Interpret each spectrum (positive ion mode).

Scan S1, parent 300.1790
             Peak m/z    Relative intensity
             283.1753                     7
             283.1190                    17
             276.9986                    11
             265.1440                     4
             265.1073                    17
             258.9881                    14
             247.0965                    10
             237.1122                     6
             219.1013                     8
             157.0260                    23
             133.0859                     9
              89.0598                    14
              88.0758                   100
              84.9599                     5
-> Fragments with one fitting formula: 89.0598 C4H9O2+, 88.0758 C4H10NO+. No formula scored well. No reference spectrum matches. It comes off at 117 s.

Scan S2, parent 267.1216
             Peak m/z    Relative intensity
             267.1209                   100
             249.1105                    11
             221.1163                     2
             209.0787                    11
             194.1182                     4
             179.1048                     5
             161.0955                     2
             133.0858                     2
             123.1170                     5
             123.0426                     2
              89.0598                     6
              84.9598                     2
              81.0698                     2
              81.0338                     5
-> Best ion formula, uncertain: C14H19O5+. A better scan would help confirm this. It comes off at 117 s.
Peak formulas, by exact mass: 81.0338 C5H5O+; 81.0698 C6H9+; 89.0598 C4H9O2+; 123.1170 C9H15+; 133.0858 C6H13O3+; 161.0955 C11H13O+; 221.1163 C13H17O3+; 249.1105 C14H17O4+; 267.1209 precursor

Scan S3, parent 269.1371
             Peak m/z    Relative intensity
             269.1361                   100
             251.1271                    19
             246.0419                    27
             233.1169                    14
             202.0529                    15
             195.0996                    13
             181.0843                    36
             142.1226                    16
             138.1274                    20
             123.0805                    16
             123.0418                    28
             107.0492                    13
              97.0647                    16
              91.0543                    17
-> Best ion formula, uncertain: C12H22NaO5+. This ion alone may not settle the call. It comes off at 135 s.
Peak formulas, by exact mass: 91.0543 C7H7+; 97.0647 C6H9O+; 107.0492 C7H7O+; 123.0418 C5H8NaO2+; 123.0805 C8H11O+; 181.0843 C8H14NaO3+; 195.0996 C9H16NaO3+; 251.1271 C12H20NaO4+; 269.1361 precursor

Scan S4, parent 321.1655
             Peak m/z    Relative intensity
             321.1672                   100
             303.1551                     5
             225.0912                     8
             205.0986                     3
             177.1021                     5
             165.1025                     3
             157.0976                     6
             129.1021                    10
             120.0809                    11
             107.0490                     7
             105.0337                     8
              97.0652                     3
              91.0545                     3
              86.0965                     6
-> Mass differences fit H2O to 303.1551. Fragments with one fitting formula: 120.0809 C8H10N+, 91.0545 C7H7+, 86.0965 C5H12N+. Often a marker: 120.0809 (phenylalanine immonium), 91.0545 (benzyl or tropylium), 86.0965 (leucine or isoleucine immonium); isomers are possible. No formula scored well. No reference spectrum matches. It comes off at 172 s.

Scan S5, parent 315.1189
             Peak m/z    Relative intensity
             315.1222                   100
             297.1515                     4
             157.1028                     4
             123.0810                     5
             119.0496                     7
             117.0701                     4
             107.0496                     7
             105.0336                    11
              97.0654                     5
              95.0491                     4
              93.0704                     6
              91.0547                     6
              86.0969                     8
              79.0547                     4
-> Fragments with one fitting formula: 117.0701 C9H9+, 93.0704 C7H9+, 91.0547 C7H7+, 86.0969 C5H12N+, 79.0547 C6H7+. Often a marker: 91.0547 (benzyl or tropylium), 86.0969 (leucine or isoleucine immonium); isomers are possible. Ranked ion formulas (unconfirmed): C13H19N2O7+, score 0.16. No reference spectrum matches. It comes off at 185 s.

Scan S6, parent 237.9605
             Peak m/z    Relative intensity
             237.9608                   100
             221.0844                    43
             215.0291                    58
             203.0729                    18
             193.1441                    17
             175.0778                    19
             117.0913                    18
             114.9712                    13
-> The ion is C7H5NNaO3S2+. This ion alone may not settle the call. It comes off at 113 s.

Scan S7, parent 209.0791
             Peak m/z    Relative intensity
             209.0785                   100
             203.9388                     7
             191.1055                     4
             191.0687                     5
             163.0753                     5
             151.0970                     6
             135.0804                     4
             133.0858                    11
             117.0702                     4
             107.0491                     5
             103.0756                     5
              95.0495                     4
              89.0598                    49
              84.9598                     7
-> Best ion formula, uncertain: C9H14NaO4+. The call may need more than this one scan. It comes off at 65 s.
Peak formulas, by exact mass: 89.0598 C4H9O2+; 95.0495 C6H7O+; 103.0756 C5H11O2+; 107.0491 C7H7O+; 117.0702 C9H9+; 133.0858 C6H13O3+; 135.0804 C9H11O+; 191.0687 C9H12NaO3+; 209.0785 precursor

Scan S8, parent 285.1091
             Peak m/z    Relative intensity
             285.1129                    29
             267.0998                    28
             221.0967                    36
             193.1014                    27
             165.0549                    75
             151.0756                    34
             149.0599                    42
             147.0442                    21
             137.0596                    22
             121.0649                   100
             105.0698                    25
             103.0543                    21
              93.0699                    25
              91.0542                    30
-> Best ion formula, uncertain: C17H17O4+. A better scan would help confirm this. It comes off at 136 s.
Chance of each structure for C17H16O4 [M+H]+: 3,9-Dimethoxypterocarpan, COc1ccc2c(c1)OC1c3ccc(OC)cc3OCC21 10%; something else 90%
Peak formulas, by exact mass: 91.0542 C7H7+; 93.0699 C7H9+; 103.0543 C8H7+; 105.0698 C8H9+; 121.0649 C8H9O+; 137.0596 C8H9O2+; 147.0442 C9H7O2+; 149.0599 C9H9O2+; 151.0756 C9H11O2+; 165.0549 C9H9O3+; 193.1014 C15H13+; 221.0967 C16H13O+; 267.0998 C17H15O3+; 285.1129 precursor

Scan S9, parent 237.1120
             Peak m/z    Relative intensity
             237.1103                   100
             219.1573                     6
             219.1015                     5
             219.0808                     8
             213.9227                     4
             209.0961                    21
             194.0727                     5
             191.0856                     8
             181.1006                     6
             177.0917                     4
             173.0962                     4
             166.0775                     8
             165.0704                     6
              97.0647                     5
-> Best ion formula, uncertain: C13H17O4+. It comes off at 133 s.
Peak formulas, by exact mass: 97.0647 C6H9O+; 165.0704 C13H9+; 173.0962 C12H13O+; 177.0917 C11H13O2+; 219.1015 C13H15O3+; 237.1103 precursor

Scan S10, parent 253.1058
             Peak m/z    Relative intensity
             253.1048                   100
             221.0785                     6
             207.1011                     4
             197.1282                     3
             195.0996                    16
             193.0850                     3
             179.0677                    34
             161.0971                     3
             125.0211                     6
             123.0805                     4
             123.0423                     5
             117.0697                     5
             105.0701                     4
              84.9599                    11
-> Mass differences fit CH4O to 221.0785, CH2O2 to 207.1011. Fragments with one fitting formula: 105.0701 C8H9+. No formula scored well. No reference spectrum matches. It comes off at 109 s.

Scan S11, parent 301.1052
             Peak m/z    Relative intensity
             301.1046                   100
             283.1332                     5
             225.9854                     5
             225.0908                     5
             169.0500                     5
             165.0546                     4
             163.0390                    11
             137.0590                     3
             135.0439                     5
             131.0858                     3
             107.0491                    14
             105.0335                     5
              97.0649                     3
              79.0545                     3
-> Best ion formula, uncertain: C15H18NaO5+. This ion alone may not settle the call. It comes off at 172 s.
Peak formulas, by exact mass: 79.0545 C6H7+; 97.0649 C6H9O+; 105.0335 C7H5O+; 107.0491 C7H7O+; 131.0858 C10H11+; 135.0439 C8H7O2+; 137.0590 C8H9O2+; 163.0390 C9H7O3+; 165.0546 C9H9O3+; 169.0500 C8H9O4+; 301.1046 precursor

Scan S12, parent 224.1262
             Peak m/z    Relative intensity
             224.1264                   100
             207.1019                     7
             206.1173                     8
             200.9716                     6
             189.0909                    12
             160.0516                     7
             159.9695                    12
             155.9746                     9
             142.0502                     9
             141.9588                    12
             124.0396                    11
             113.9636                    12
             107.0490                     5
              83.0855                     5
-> Best ion formula, uncertain: C10H19NNaO3+. This ion alone may not settle the call. It comes off at 147 s.

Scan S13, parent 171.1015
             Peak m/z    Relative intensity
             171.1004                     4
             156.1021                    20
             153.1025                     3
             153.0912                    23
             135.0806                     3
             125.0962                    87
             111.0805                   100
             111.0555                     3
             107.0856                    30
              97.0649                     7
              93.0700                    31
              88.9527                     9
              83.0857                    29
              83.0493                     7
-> Ion C9H15O3+, likely [M+H]+ of C9H14O3; structure open. It comes off at 128 s.
Peak formulas, by exact mass: 83.0493 C5H7O+; 83.0857 C6H11+; 93.0700 C7H9+; 97.0649 C6H9O+; 107.0856 C8H11+; 111.0805 C7H11O+; 125.0962 C8H13O+; 153.0912 C9H13O2+; 171.1004 precursor

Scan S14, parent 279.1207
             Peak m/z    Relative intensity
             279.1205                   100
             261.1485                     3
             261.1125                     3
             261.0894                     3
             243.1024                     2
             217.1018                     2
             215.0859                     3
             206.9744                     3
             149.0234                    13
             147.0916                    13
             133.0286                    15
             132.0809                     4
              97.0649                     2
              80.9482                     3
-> Best ion formula, uncertain: C15H19O5+. A better scan would help confirm this. It comes off at 135 s.
Peak formulas, by exact mass: 97.0649 C6H9O+; 133.0286 C8H5O2+; 149.0234 C8H5O3+; 243.1024 C15H15O3+; 261.1125 C15H17O4+; 279.1205 precursor

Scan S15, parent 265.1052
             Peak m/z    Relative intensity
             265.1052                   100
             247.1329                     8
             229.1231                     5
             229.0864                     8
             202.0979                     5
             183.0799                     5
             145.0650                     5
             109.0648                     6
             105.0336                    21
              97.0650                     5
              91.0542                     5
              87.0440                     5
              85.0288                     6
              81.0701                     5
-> Fragments with one fitting formula: 91.0542 C7H7+, 87.0440 C4H7O2+, 85.0288 C4H5O2+, 81.0701 C6H9+. Often a marker: 91.0542 (benzyl or tropylium); isomers are possible. No formula scored well. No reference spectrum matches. It comes off at 144 s.

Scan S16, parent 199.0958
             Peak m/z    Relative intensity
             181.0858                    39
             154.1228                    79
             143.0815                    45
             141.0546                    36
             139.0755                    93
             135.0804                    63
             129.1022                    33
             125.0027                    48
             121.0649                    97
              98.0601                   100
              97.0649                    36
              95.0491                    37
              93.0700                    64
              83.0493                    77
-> Mass differences fit H2O to 181.0858, C2H4O2 to 139.0755, CH2O2 + H2O to 135.0804. Fragments with one fitting formula: 93.0700 C7H9+. No formula scored well. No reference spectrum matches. It comes off at 96 s.

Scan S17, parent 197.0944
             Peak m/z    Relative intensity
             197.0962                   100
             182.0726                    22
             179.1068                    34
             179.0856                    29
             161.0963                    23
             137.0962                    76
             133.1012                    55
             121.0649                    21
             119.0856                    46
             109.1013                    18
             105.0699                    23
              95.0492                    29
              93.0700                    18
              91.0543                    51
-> The ion is C14H13O+. It comes off at 163 s.

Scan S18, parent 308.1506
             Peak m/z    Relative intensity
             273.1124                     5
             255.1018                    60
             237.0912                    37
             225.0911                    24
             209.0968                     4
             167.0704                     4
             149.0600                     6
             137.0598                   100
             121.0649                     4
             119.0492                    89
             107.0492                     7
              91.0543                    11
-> Ion C16H22NO5+, likely [M+NH4]+ of C16H18O5; structure open. It comes off at 165 s.
Chance of each structure for C16H18O5 [M+NH4]+: OCc1cccc(COCc2cccc(CO)c2O)c1O 10%; something else 90%
Peak formulas, by exact mass: 91.0543 C7H7+; 107.0492 C7H7O+; 119.0492 C8H7O+; 137.0598 C8H9O2+; 149.0600 C9H9O2+; 167.0704 C9H11O3+; 209.0968 C15H13O+; 225.0911 C15H13O2+; 237.0912 C16H13O2+; 255.1018 C16H15O3+; 273.1124 C16H17O4+

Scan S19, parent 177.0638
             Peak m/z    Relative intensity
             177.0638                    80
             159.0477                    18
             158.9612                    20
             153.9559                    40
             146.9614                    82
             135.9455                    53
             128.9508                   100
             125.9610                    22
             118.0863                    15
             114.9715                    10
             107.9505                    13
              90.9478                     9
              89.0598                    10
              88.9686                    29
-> No formula scored well. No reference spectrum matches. It comes off at 34 s.

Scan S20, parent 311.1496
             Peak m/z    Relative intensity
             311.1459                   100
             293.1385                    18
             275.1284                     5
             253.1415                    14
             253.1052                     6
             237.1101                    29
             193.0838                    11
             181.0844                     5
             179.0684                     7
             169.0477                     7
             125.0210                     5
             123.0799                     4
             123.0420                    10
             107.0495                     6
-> Ion C16H23O6+, likely [M+H]+ of C16H22O6; structure open. It comes off at 134 s.
Chance of each structure for C16H22O6 [M+H]+: trepibutone, CCOc1cc(OCC)c(C(=O)CCC(=O)O)cc1OCC 17%; something else 83%
Peak formulas, by exact mass: 107.0495 C7H7O+; 123.0799 C8H11O+; 181.0844 C10H13O3+; 237.1101 C13H17O4+; 253.1052 C13H17O5+; 253.1415 C14H21O4+; 275.1284 C16H19O4+; 293.1385 C16H21O5+; 311.1459 precursor

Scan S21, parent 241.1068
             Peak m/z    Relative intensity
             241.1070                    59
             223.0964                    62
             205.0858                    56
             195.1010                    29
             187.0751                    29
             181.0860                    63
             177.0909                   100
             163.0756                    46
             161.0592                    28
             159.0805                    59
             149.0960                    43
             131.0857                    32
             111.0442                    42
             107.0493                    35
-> The ion is C12H17O5+. A better scan would help confirm this. It comes off at 110 s.
Peak formulas, by exact mass: 107.0493 C7H7O+; 111.0442 C6H7O2+; 131.0857 C10H11+; 149.0960 C10H13O+; 159.0805 C11H11O+; 161.0592 C10H9O2+; 163.0756 C10H11O2+; 177.0909 C11H13O2+; 181.0860 C10H13O3+; 187.0751 C12H11O2+; 195.1010 C11H15O3+; 205.0858 C12H13O3+; 223.0964 C12H15O4+; 241.1070 precursor

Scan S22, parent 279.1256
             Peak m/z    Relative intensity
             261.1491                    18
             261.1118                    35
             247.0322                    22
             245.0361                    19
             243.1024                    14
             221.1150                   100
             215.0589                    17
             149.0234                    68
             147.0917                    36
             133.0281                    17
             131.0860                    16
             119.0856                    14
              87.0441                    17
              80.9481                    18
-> Fragments with one fitting formula: 131.0860 C10H11+, 119.0856 C9H11+, 87.0441 C4H7O2+. No formula scored well. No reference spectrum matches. It comes off at 148 s.

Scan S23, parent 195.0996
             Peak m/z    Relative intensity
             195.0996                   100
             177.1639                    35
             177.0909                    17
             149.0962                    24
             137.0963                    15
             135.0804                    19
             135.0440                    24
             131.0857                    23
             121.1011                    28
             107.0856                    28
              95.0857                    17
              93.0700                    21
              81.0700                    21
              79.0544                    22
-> Fragments with one fitting formula: 95.0857 C7H11+, 81.0700 C6H9+. No formula scored well. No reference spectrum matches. It comes off at 162 s.

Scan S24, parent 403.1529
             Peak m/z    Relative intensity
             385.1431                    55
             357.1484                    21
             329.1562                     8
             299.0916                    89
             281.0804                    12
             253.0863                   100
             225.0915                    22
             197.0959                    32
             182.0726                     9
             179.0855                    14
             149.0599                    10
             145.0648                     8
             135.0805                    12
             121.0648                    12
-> Ion C25H23O5+, likely [M+H]+ of C25H22O5; structure open. It comes off at 177 s.
Peak formulas, by exact mass: 121.0648 C8H9O+; 135.0805 C9H11O+; 145.0648 C10H9O+; 149.0599 C9H9O2+; 179.0855 C14H11+; 197.0959 C14H13O+; 225.0915 C15H13O2+; 253.0863 C16H13O3+; 281.0804 C17H13O4+; 299.0916 C17H15O5+; 329.1562 C23H21O2+; 357.1484 C24H21O3+; 385.1431 C25H21O4+

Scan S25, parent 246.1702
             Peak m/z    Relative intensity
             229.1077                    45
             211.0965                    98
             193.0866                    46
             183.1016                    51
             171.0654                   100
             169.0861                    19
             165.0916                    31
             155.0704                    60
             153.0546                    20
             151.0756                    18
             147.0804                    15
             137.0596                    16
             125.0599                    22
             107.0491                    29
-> No formula scored well. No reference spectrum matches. It comes off at 95 s.

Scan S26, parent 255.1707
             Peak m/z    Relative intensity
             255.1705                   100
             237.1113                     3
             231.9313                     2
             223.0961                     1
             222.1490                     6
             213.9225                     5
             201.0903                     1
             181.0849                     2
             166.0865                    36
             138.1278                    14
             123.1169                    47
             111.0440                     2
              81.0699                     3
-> Ion C13H23N2O3+, likely [M+H]+ of C13H22N2O3; structure open. It comes off at 89 s.
Chance of each structure for C13H22N2O3 [M+H]+: CC1(C)CC(N2C(=O)CCC2=O)CC(C)(C)N1O 36%; CC1(C)CC(NC(=O)C=CC=O)CC(C)(C)N1O 4%; something else 60%
Peak formulas, by exact mass: 81.0699 C6H9+; 111.0440 C6H7O2+; 123.1169 C9H15+; 138.1278 C9H16N+; 166.0865 C9H12NO2+; 255.1705 precursor

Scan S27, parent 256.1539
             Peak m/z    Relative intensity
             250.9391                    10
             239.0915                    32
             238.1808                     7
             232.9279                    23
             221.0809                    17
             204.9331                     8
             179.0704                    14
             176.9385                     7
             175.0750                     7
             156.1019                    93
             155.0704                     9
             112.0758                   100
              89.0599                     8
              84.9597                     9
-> Best ion formula, uncertain: C13H22NO4+. It comes off at 105 s.
Peak formulas, by exact mass: 89.0599 C4H9O2+; 112.0758 C6H10NO+; 155.0704 C8H11O3+; 156.1019 C8H14NO2+; 175.0750 C11H11O2+; 179.0704 C10H11O3+

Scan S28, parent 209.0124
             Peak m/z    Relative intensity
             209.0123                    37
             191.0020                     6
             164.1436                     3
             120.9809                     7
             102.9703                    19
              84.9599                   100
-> Ranked ion formulas (unconfirmed): C8H11KO2P+, score 0.13. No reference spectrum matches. It comes off at 76 s.

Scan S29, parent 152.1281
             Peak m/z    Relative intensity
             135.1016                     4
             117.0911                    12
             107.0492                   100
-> Ion C6H18NO3+, likely [M+NH4]+ of C6H14O3; structure open. Some main peaks are unassigned, so the spectrum may be mixed. It comes off at 41 s.

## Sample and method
Sample origin: Marinobacter
Mass spectrometer: Q Exactive
Preparation in this study: C18 reversed-phase UHPLC on a Thermo Q Exactive, positive polarity data-dependent MS/MS.
Title: Bacterial inhibitory zone exp 20190118
Keywords: bacteria
